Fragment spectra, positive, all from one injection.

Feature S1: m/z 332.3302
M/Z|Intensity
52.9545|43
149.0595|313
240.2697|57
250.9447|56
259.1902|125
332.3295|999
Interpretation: Tentative composition C23H42N+.

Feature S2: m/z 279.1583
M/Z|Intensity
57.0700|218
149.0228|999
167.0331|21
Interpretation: Tentatively Dibutyl phthalate, CCCCOC(=O)c1ccccc1C(=O)OCCCC or a related isomer (C16H22O4, [M+H]+).
Annotated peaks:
57.0700 C4H9+
149.0228 C8H5O3+
Possible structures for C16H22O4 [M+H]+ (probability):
Dibutyl phthalate, CCCCOC(=O)c1ccccc1C(=O)OCCCC: 55%
Diisobutyl phthalate, CC(C)COC(=O)c1ccccc1C(=O)OCC(C)C: 11%
not listed: 34%

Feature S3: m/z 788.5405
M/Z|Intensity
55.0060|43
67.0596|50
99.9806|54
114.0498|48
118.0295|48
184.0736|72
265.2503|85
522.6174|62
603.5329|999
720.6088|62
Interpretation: Tentative composition C40H80NNaO10P+. This ion alone may not settle the call.
Annotated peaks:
603.5329 C39H71O4+

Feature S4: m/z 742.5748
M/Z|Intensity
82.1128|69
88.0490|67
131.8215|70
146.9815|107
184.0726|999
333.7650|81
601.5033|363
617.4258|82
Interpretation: C42H81NO7P+; most likely C42H80NO7P as [M+H]+. No structure assigned.
Annotated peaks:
184.0726 C5H15NO4P+

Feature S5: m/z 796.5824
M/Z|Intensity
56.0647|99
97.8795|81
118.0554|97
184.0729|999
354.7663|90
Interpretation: Tentative composition C45H83NO8P+.
Annotated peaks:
184.0729 C5H15NO4P+

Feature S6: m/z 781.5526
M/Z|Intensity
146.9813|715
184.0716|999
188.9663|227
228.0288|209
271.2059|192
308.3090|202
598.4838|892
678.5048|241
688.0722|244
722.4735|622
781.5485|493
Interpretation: Tentative composition C42H80NNaO8P+. The selected precursor is its M+1 isotope peak.

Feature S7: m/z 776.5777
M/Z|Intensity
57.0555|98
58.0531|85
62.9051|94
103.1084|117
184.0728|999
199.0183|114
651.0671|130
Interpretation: Tentative composition C42H83NO9P+. A better scan would help confirm this.
Annotated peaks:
184.0728 C5H15NO4P+

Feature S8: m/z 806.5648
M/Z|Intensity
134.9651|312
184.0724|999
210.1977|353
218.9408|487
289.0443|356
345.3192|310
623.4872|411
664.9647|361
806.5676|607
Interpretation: Tentative composition C44H82NNaO8P+. A better scan would help confirm this.

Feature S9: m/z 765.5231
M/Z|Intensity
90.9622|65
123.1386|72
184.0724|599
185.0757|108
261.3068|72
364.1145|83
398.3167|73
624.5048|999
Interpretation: Tentative composition C43H75NO8P+. The selected precursor is its M+1 isotope peak.

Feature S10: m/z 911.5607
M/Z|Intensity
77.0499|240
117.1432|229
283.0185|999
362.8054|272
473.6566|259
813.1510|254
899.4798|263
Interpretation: C47H85NaO13P+; most likely C47H85O13P as [M+Na]+. No structure assigned. Much of the strong signal is not assigned to this ion.

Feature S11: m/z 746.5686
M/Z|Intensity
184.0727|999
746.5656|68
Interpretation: Likely the lipid PC 33:1 (C41H80NO8P, [M+H]+). A better scan would help confirm this.
Annotated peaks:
184.0727 C5H15NO4P+
746.5656 C41H81NO8P+ precursor

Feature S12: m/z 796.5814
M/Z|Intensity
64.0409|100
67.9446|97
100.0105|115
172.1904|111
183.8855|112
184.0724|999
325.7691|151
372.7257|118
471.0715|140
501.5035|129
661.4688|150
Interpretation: Tentative composition C45H83NO8P+. A better scan would help confirm this.

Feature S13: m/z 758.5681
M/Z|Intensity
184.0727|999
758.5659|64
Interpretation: Tentative composition C42H81NO8P+.
Annotated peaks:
184.0727 C5H15NO4P+
758.5659 C42H81NO8P+ precursor

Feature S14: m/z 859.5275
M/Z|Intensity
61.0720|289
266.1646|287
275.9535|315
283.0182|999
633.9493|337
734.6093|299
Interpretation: Tentative composition C43H81NaO13P+. A better scan would help confirm this.
Annotated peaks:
266.1646 C19H22O+•
283.0182 C6H13NaO9P+

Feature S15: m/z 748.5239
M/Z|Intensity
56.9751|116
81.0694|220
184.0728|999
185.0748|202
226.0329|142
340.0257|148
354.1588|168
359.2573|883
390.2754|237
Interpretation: Tentative composition C43H75NO7P+.
Annotated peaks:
81.0694 C6H9+
184.0728 C5H15NO4P+
359.2573 C23H35O3+
390.2754 C20H41NO4P+

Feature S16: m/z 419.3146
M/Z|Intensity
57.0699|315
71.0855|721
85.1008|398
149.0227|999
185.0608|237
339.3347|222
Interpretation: Tentative formulas, best first: C26H43O4+, score 0.50.

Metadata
Sample origin: Homo sapiens
Acquired on: Thermo Q Exactive Orbitrap
Study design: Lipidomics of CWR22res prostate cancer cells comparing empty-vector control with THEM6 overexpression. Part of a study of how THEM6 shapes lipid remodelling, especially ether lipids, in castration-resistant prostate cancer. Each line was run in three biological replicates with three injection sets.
Strain: CWR22res
Genotype: empty vector control
Extract: butanol-methanol 1:1
Material: prostate cancer cells
This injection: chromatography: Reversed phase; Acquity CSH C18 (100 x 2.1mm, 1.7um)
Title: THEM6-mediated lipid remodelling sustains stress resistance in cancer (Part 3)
